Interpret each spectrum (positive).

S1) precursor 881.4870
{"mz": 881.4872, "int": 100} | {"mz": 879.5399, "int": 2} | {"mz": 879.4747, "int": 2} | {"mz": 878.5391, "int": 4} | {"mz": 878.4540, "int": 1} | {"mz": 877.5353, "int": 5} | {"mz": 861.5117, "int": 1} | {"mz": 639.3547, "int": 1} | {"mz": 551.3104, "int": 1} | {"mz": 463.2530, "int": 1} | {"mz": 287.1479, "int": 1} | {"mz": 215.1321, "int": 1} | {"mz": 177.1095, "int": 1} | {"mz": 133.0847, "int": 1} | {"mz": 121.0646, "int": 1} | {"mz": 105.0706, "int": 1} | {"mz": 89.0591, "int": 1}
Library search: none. No confident formula. By mass alone: 121.0646 C8H9O+, 89.0591 C4H9O2+. Often a marker: 89.0591 (polyethylene glycol unit); isomers are possible. RT = 311 s

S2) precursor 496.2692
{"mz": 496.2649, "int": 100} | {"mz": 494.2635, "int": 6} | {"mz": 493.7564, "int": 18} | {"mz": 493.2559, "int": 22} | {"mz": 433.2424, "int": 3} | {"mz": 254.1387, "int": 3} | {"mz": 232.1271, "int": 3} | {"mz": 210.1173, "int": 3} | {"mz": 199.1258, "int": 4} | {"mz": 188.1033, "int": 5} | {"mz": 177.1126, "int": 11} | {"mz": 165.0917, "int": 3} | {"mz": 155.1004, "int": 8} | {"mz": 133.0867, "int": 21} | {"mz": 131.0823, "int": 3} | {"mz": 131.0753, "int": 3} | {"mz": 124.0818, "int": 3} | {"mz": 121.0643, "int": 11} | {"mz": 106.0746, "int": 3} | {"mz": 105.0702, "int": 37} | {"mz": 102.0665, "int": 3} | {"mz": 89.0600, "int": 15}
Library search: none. No confident formula. By mass alone: 105.0702 C8H9+, 89.0600 C4H9O2+. Often a marker: 89.0600 (polyethylene glycol unit); isomers are possible. RT = 311 s

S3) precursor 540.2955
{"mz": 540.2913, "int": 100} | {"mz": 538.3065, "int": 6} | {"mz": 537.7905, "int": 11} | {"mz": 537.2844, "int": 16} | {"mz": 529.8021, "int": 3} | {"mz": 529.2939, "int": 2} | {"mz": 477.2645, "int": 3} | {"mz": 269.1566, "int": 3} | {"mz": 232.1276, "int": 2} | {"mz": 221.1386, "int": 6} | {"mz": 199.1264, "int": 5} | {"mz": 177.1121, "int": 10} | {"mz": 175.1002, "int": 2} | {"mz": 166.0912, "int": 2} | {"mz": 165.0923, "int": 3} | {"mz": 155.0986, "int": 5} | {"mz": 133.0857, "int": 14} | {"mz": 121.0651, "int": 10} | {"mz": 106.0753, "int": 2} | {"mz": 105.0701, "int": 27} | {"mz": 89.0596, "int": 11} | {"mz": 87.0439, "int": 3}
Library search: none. No confident formula. By mass alone: 121.0651 C8H9O+, 105.0701 C8H9+, 89.0596 C4H9O2+, 87.0439 C4H7O2+. Often a marker: 89.0596 (polyethylene glycol unit); isomers are possible. RT = 312 s

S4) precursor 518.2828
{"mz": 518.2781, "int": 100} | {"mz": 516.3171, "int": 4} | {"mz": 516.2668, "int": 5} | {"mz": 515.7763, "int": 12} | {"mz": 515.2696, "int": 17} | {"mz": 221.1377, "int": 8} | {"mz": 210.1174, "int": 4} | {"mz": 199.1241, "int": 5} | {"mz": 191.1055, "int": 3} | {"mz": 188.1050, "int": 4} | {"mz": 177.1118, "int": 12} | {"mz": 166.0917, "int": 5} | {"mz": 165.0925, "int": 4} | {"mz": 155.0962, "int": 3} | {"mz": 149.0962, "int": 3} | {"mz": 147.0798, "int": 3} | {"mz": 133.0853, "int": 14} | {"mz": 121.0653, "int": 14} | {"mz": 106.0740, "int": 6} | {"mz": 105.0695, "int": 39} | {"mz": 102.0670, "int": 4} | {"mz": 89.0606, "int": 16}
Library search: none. No confident formula. By mass alone: 149.0962 C10H13O+, 121.0653 C8H9O+, 105.0695 C8H9+. RT = 312 s

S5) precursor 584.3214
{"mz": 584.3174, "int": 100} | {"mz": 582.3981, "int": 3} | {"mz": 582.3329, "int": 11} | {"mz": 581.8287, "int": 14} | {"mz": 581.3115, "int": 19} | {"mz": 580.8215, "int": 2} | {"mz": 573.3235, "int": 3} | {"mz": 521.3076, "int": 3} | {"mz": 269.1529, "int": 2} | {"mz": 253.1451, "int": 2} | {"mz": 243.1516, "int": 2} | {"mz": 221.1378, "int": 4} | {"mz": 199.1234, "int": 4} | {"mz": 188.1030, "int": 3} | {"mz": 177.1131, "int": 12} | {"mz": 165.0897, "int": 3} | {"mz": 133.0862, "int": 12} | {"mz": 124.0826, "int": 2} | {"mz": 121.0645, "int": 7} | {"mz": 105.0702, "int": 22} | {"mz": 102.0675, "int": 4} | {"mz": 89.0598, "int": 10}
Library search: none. No confident formula. By mass alone: 121.0645 C8H9O+, 105.0702 C8H9+, 89.0598 C4H9O2+. Often a marker: 89.0598 (polyethylene glycol unit); isomers are possible. RT = 312 s

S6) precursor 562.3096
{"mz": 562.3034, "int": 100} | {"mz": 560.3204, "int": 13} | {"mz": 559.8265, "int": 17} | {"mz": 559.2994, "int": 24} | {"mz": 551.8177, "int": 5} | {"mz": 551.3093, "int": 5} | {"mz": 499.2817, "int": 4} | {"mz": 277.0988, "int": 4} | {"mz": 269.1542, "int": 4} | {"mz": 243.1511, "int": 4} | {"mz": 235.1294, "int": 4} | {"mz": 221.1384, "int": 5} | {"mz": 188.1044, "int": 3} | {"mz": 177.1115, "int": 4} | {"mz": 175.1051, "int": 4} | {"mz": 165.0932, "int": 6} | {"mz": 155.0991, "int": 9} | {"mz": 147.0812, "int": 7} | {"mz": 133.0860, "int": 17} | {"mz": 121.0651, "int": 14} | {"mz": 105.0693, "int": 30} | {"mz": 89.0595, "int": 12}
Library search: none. No confident formula. By mass alone: 121.0651 C8H9O+, 105.0693 C8H9+, 89.0595 C4H9O2+. Often a marker: 89.0595 (polyethylene glycol unit); isomers are possible. RT = 313 s

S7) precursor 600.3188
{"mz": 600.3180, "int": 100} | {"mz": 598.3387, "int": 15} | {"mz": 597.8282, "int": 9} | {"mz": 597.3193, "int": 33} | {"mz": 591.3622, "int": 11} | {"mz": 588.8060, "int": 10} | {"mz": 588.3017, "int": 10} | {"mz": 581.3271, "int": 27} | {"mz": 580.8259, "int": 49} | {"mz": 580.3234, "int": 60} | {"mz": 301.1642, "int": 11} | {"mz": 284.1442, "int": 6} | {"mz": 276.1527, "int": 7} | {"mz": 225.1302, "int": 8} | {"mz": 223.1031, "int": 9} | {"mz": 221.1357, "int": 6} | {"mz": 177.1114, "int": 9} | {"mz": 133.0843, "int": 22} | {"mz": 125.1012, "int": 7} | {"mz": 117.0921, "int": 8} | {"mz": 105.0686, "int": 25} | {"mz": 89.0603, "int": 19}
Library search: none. No confident formula. By mass alone: 89.0603 C4H9O2+. Often a marker: 89.0603 (polyethylene glycol unit); isomers are possible. RT = 314 s

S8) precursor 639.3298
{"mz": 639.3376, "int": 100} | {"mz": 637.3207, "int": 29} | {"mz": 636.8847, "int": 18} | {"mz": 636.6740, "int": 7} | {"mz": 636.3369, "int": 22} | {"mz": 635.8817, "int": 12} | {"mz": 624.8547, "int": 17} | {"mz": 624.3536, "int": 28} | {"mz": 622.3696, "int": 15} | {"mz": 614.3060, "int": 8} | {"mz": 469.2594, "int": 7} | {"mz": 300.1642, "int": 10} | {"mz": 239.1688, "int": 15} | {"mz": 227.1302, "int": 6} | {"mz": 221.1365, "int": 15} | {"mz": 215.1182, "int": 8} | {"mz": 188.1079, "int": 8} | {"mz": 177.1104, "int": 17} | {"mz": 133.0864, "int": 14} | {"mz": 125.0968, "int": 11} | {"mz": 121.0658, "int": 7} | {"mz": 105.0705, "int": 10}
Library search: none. No confident formula. RT = 314 s

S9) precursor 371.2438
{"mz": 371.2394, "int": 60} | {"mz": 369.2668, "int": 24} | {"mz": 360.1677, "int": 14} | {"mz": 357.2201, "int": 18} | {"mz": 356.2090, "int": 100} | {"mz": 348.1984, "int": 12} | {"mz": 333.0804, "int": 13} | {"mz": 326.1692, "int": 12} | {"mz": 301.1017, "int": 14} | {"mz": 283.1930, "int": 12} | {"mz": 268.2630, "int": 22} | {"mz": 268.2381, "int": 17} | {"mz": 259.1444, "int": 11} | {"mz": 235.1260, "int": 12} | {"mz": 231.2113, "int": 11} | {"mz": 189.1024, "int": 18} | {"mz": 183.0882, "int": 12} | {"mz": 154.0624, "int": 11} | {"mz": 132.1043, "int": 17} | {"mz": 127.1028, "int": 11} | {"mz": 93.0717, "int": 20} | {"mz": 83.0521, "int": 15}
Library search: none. No confident formula. RT = 316 s

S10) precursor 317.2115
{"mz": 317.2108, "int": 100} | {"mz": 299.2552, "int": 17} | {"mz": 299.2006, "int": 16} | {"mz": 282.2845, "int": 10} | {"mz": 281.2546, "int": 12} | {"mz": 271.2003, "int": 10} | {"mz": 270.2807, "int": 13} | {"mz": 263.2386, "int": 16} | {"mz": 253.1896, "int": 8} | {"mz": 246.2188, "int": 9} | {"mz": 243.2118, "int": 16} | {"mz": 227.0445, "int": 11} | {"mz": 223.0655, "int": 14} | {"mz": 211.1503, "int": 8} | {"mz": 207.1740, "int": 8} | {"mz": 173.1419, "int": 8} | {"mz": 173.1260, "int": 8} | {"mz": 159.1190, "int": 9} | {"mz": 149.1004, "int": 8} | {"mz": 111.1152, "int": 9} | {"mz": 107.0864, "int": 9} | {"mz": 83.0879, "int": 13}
Tentative composition C20H29O3+. RT = 319 s

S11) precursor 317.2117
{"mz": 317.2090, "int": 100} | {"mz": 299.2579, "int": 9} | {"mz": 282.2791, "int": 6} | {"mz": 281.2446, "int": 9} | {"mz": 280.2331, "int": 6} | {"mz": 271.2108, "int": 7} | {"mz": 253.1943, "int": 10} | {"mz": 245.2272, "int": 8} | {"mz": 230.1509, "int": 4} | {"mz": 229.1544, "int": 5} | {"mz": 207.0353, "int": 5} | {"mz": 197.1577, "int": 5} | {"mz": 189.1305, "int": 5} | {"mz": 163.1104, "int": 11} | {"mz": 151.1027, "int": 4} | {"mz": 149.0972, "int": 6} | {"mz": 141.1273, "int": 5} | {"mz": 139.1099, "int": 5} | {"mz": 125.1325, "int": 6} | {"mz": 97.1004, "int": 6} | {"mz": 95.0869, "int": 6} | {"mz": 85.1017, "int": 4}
Tentative composition C20H29O3+. RT = 320 s

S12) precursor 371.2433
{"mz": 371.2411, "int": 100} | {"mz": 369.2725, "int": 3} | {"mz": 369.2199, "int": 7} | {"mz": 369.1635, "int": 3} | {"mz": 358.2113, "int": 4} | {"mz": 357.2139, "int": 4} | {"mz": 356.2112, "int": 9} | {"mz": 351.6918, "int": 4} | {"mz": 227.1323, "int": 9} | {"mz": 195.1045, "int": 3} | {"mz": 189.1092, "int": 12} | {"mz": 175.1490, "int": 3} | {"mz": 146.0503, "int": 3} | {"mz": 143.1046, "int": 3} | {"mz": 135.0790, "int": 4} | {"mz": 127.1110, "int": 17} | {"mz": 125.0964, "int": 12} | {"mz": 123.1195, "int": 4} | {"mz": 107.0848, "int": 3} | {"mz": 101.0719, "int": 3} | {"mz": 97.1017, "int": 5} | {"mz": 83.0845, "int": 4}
Tentative composition C20H35O6+. A better scan would help confirm this. RT = 320 s

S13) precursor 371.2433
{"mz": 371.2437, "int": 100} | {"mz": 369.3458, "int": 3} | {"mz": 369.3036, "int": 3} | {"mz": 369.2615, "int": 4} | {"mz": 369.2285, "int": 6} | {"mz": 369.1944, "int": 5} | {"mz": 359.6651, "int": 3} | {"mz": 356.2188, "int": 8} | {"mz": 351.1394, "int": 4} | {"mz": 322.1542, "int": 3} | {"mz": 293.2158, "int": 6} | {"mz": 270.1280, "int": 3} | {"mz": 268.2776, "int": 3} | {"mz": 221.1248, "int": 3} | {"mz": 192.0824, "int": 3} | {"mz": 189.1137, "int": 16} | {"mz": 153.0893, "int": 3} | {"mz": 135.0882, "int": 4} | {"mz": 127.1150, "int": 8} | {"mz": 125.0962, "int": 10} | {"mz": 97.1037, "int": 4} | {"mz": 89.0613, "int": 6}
Tentative composition C20H35O6+. A better scan would help confirm this. RT = 321 s

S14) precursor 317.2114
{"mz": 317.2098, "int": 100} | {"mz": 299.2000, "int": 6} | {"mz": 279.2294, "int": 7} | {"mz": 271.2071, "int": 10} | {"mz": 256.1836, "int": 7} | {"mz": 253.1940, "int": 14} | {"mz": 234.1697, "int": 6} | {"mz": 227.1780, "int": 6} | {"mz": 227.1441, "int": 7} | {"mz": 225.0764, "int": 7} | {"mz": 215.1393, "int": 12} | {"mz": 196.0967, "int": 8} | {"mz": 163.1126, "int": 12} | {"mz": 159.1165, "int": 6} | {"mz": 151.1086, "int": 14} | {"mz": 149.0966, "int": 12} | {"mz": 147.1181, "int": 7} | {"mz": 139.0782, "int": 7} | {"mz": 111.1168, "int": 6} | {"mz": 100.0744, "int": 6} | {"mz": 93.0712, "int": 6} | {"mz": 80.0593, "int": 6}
C20H29O3+; most likely C20H28O3 as [M+H]+. No structure assigned. RT = 321 s

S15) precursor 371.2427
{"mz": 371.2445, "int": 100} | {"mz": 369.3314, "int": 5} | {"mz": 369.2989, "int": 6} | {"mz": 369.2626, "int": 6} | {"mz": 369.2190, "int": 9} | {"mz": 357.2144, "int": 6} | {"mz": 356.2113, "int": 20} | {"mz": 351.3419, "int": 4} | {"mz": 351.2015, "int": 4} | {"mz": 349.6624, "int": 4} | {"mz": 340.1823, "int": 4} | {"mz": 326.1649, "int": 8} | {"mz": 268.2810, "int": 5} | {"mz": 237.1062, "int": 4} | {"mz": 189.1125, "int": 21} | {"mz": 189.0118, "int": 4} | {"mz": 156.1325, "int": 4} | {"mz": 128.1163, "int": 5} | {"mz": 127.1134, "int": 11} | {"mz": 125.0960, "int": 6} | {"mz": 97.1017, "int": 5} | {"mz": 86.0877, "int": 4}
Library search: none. No confident formula. By mass alone: 125.0960 C8H13O+, 97.1017 C7H13+. RT = 322 s

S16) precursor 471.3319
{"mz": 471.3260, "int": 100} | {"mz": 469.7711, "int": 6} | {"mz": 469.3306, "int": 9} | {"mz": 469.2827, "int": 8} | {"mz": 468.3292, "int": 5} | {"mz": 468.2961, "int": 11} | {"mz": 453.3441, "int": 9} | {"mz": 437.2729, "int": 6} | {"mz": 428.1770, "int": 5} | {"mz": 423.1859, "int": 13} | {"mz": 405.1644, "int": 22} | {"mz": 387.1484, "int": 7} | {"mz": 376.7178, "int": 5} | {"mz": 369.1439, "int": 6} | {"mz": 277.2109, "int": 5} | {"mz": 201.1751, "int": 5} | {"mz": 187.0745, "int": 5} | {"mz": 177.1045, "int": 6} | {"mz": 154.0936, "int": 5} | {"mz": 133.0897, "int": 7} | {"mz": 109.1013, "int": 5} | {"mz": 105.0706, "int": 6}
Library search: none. No confident formula. By mass alone: 109.1013 C8H13+. RT = 323 s

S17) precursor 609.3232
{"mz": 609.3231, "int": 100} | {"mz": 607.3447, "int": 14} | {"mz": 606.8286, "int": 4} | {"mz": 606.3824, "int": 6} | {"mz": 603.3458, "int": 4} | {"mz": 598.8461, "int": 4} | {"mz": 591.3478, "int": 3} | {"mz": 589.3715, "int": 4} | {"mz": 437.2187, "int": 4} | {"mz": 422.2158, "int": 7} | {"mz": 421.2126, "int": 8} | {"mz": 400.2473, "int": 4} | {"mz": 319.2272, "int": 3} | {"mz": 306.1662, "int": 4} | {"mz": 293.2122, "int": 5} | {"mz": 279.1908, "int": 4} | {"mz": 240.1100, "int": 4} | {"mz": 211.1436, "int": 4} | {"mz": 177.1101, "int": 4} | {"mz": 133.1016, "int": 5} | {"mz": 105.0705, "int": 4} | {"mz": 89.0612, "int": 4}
Tentative composition C30H50NaO11+. This ion alone may not settle the call. RT = 323 s

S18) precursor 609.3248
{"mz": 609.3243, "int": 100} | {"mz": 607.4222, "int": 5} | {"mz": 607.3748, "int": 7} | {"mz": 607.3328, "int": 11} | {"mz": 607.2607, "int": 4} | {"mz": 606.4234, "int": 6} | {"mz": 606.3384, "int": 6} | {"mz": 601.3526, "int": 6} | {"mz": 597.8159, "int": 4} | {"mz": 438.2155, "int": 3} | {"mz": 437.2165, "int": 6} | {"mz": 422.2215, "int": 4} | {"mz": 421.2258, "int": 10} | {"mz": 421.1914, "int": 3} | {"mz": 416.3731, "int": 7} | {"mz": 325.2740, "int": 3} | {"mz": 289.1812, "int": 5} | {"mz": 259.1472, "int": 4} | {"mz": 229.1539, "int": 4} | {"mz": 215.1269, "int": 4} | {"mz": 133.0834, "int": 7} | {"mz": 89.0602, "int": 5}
Tentative composition C30H50NaO11+. This ion alone may not settle the call. RT = 324 s

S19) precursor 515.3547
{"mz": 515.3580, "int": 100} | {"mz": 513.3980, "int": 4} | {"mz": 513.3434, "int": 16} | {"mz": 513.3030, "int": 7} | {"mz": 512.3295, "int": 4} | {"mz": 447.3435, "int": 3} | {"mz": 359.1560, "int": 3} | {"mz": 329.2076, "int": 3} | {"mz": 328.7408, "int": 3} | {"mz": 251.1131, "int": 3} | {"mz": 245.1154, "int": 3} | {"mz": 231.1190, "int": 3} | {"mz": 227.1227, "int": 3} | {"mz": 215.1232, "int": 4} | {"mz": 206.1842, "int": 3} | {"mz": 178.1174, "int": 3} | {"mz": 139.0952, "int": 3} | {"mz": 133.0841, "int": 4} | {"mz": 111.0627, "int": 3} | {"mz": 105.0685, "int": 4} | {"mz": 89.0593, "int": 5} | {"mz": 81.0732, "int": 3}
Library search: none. No confident formula. By mass alone: 89.0593 C4H9O2+. Often a marker: 89.0593 (polyethylene glycol unit); isomers are possible. RT = 324 s

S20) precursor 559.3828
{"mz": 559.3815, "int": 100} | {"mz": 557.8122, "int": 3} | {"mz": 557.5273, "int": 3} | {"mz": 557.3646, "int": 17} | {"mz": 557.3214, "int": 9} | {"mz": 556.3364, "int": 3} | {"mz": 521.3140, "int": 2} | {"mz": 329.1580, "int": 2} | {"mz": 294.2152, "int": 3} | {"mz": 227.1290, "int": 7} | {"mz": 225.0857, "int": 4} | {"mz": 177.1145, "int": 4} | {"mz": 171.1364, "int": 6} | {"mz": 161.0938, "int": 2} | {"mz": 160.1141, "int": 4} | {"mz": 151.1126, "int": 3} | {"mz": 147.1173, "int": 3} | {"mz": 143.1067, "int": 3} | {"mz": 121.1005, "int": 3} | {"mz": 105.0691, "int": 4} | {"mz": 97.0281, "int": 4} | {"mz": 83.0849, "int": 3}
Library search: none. No confident formula. By mass alone: 143.1067 C8H15O2+, 121.1005 C9H13+, 105.0691 C8H9+, 97.0281 C5H5O2+, 83.0849 C6H11+. RT = 324 s

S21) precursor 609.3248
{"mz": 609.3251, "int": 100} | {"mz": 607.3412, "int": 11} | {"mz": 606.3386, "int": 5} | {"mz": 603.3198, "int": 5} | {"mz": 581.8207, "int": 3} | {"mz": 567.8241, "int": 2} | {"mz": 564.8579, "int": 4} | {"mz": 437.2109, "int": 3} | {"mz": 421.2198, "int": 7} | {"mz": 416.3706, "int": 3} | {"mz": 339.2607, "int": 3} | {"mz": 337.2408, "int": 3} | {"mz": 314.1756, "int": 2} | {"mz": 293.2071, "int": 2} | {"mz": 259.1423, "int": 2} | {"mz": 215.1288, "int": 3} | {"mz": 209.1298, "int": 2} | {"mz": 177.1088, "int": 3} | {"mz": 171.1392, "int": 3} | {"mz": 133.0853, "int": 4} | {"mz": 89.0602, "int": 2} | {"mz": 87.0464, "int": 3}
Tentative composition C30H50NaO11+. This ion alone may not settle the call. RT = 325 s

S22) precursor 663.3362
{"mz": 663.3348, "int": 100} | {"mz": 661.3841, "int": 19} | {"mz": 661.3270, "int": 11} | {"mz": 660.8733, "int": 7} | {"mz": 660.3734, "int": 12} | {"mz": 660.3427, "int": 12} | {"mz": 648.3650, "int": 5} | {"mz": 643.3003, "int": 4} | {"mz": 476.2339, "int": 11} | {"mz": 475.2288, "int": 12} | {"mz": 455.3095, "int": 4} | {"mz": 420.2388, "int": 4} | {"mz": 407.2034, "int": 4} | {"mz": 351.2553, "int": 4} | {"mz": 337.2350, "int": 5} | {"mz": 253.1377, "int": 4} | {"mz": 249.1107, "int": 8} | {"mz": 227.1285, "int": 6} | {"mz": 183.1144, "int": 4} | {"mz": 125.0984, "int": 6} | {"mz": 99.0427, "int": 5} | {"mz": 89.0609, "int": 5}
Tentative composition C33H52NaO12+. A better scan would help confirm this. RT = 325 s
